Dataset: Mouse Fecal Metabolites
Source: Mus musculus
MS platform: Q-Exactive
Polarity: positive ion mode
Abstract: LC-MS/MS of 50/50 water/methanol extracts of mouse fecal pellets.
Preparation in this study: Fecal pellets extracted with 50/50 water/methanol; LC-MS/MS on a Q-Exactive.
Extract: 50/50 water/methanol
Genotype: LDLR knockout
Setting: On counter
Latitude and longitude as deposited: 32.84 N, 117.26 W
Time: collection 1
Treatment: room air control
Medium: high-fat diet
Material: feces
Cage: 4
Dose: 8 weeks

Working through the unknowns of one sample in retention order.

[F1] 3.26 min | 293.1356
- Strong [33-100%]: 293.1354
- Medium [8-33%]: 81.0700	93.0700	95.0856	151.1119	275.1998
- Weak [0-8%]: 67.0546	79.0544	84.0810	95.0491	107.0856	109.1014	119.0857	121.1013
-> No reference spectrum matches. No formula scored well. By mass alone: 119.0857 C9H11+, 109.1014 C8H13+, 107.0856 C8H11+, 95.0856 C7H11+, 93.0700 C7H9+, 84.0810 C5H10N+, 81.0700 C6H9+, 79.0544 C6H7+, 67.0546 C5H7+.

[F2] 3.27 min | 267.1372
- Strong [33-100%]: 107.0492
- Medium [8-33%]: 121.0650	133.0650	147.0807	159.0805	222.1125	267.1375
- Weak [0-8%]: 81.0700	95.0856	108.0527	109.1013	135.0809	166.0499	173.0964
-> Ion C18H19O2+, likely [M+H]+ of C18H18O2; structure open. Estimated probability 0.75.
Chance of each structure for C18H18O2 [M+H]+: 4b,5,6,10b,11,12-hexahydrochrysene-2,8-diol, Oc1ccc2c(c1)CCC1c3ccc(O)cc3CCC21: 8%; Oc1ccc2c(c1)CCC1(C2)Cc2ccc(O)cc2C1: 5%; Oc1ccc2c(c1)CC1(CC2)Cc2ccc(O)cc2C1: 4%; something else: 83%
Fragment ions: 81.0700 = C6H9+; 95.0856 = C7H11+; 107.0492 = C7H7O+; 109.1013 = C8H13+; 121.0650 = C8H9O+; 133.0650 = C9H9O+; 135.0809 = C9H11O+; 147.0807 = C10H11O+; 159.0805 = C11H11O+; 173.0964 = C12H13O+ loss of C6H6O; 267.1375 = C18H19O2+ precursor

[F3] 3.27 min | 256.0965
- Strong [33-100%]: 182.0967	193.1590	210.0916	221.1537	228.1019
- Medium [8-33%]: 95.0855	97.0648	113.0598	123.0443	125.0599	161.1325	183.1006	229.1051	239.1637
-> Ion C15H14NO3+, likely [M+H]+ of C15H13NO3; structure open. Estimated probability 0.86.
Fragment ions: 97.0648 = C6H9O+; 113.0598 = C6H9O2+; 123.0443 = C7H7O2+; 125.0599 = C7H9O2+; 182.0967 = C13H12N+ loss of C2H2O3; 210.0916 = C14H12NO+ loss of CH2O2; 228.1019 = C14H14NO2+ loss of CO

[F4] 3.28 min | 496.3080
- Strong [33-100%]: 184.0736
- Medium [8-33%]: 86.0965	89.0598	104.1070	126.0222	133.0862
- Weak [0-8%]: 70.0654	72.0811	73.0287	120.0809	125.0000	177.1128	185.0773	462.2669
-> Ion C23H47NO8P+, likely [M+H]+ of C23H46NO8P; structure open. Class: Glycerophospholipids. Estimated probability 0.92.
Fragment ions: 70.0654 = C4H8N+; 72.0811 = C4H10N+; 73.0287 = C3H5O2+; 86.0965 = C5H12N+; 89.0598 = C4H9O2+; 104.1070 = C5H14NO+; 120.0809 = C8H10N+; 133.0862 = C6H13O3+; 184.0736 = C5H15NO4P+

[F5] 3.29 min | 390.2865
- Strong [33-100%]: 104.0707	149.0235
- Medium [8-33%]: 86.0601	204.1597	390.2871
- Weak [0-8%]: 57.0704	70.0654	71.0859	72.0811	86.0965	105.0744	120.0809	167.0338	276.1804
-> Best ion formula, uncertain: C20H40NO6+. The call may need more than this one scan. Estimated probability 0.63.
Fragment ions: 71.0859 = C5H11+; 149.0235 = C8H5O3+; 204.1597 = C10H22NO3+; 276.1804 = C13H26NO5+; 390.2871 = C20H40NO6+ precursor

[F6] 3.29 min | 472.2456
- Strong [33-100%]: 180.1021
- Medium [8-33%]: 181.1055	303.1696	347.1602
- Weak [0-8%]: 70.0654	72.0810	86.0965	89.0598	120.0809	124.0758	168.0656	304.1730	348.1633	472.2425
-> Best ion formula, uncertain: C25H34N3O6+. The call may need more than this one scan. Estimated probability 0.58.
Chance of each structure for C25H33N3O6 [M+H]+: O=C(C=Cc1ccc(O)c(O)c1)NCCCCNCCCNC(=O)CCc1ccc(O)c(O)c1: 10%; NCCCCN(CCCNC(=O)CCc1ccc(O)c(O)c1)C(=O)C=Cc1ccc(O)c(O)c1 (in silico): 3%; something else: 87%
Fragment ions: 86.0965 = C5H12N+; 124.0758 = C7H10NO+; 168.0656 = C8H10NO3+; 180.1021 = C10H14NO2+; 303.1696 = C17H23N2O3+; 347.1602 = C18H23N2O5+; 472.2425 = C25H34N3O6+ precursor

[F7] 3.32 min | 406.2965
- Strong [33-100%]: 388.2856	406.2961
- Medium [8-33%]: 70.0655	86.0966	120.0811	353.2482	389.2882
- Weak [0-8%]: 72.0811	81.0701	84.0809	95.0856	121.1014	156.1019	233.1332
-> Ion formula C24H40NO4+; adduct and structure open. Class: Steroids and steroid derivatives. A better scan would help confirm this. Estimated probability 0.92.
Fragment ions: 70.0655 = C4H8N+; 72.0811 = C4H10N+; 81.0701 = C6H9+; 84.0809 = C5H10N+; 86.0966 = C5H12N+; 95.0856 = C7H11+; 120.0811 = C8H10N+; 156.1019 = C8H14NO2+; 353.2482 = C24H33O2+ loss of 2 H2O + NH3; 388.2856 = C24H38NO3+ loss of H2O; 406.2961 = C24H40NO4+ precursor

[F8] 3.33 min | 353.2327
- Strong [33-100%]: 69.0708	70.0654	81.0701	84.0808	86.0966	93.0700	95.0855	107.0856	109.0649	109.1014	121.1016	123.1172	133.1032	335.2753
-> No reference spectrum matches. Candidate ion formulas, none certain: C21H29N4O+, score 0.09. By mass alone: 123.1172 C9H15+, 109.1014 C8H13+, 107.0856 C8H11+, 95.0855 C7H11+, 93.0700 C7H9+, 86.0966 C5H12N+, 84.0808 C5H10N+, 81.0701 C6H9+, 70.0654 C4H8N+, 69.0708 C5H9+.

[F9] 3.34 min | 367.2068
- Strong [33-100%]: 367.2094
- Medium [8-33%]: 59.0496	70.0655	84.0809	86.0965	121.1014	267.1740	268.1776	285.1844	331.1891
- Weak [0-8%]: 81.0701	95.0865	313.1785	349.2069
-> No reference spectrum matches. No formula scored well. By mass alone: 95.0865 C7H11+, 86.0965 C5H12N+, 84.0809 C5H10N+, 81.0701 C6H9+, 70.0655 C4H8N+, 59.0496 C3H7O+.

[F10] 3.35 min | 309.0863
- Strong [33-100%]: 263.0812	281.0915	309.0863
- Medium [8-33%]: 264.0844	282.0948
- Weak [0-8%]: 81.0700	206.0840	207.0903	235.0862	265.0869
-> [M+H]+ of C17H12N2O4, probably Flazin, O=C(O)c1cc2c([nH]c3ccccc32)c(-c2ccc(CO)o2)n1. Estimated probability 0.75.
Chance of each structure for C17H12N2O4 [M+H]+: Flazin, O=C(O)c1cc2c([nH]c3ccccc32)c(-c2ccc(CO)o2)n1: 75%; something else: 25%
Fragment ions: 263.0812 = C16H11N2O2+ loss of CH2O2; 281.0915 = C16H13N2O3+ loss of CO; 309.0863 = C17H13N2O4+ precursor

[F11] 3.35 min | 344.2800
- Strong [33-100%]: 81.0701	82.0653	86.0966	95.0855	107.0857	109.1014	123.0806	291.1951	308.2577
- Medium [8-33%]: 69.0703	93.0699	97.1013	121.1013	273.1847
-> Ion formula C19H38NO4+; adduct and structure open. Estimated probability 0.98.
Fragment ions: 69.0703 = C5H9+; 81.0701 = C6H9+; 82.0653 = C5H8N+; 86.0966 = C5H12N+; 93.0699 = C7H9+; 95.0855 = C7H11+; 97.1013 = C7H13+; 107.0857 = C8H11+; 109.1014 = C8H13+; 123.0806 = C8H11O+; 308.2577 = C19H34NO2+ loss of 2 H2O

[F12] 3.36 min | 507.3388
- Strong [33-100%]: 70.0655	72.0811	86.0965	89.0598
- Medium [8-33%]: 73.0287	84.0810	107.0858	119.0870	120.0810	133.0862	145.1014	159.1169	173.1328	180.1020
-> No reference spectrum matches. No formula scored well. By mass alone: 173.1328 C13H17+, 159.1169 C12H15+, 145.1014 C11H13+, 120.0810 C8H10N+, 107.0858 C8H11+, 89.0598 C4H9O2+, 86.0965 C5H12N+, 84.0810 C5H10N+, 73.0287 C3H5O2+, 72.0811 C4H10N+, 70.0655 C4H8N+.

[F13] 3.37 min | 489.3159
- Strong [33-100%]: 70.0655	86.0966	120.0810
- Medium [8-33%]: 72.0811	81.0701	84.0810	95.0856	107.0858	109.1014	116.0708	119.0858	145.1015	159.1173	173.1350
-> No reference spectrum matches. Candidate ion formulas, none certain: C24H45N2O8+, score 0.22. By mass alone: 159.1173 C12H15+, 145.1015 C11H13+, 120.0810 C8H10N+, 119.0858 C9H11+, 116.0708 C5H10NO2+, 109.1014 C8H13+, 107.0858 C8H11+, 95.0856 C7H11+, 86.0966 C5H12N+, 84.0810 C5H10N+, 81.0701 C6H9+, 72.0811 C4H10N+, 70.0655 C4H8N+.

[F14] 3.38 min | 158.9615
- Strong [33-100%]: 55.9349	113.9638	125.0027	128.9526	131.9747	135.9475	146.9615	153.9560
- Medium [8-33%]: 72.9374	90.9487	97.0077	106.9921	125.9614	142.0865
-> Likely inorganic or metal-containing ion. Estimated probability 0.80.

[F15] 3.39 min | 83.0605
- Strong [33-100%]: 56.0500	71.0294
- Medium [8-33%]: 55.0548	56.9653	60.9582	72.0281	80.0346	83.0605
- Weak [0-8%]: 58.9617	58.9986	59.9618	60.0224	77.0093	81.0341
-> Ion formula C4H7N2+; adduct and structure open. A better scan would help confirm this. Much of the strong signal is not assigned to this ion.
